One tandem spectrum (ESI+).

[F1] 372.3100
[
60.0451,24 "C2H6NO+"
67.0548,37 "C5H7+"
69.0704,25 "C5H9+"
81.0702,52 "C6H9+"
93.0701,35 "C7H9+"
95.0857,47 "C7H11+"
109.1012,22 "C8H13+"
121.1011,26 "C9H13+"
184.0734,26
190.0859,31
218.1171,83
277.2156,45 "C18H29O2+ (C3H13NO2 lost)"
295.2263,100 "C18H31O3+ (C3H11NO lost)"
354.2626,27
]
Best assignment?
Best ion formula, uncertain: C21H42NO4+. A better scan would help confirm this. RT = 6.5 min

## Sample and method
Organism: Papio
Acquired on: Q Exactive
Preparation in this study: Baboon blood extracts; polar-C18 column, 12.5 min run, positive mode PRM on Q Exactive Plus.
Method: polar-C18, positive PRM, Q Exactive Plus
Material: blood
Project: Massive UTEP BB Pos PRM 04192019
MassIVE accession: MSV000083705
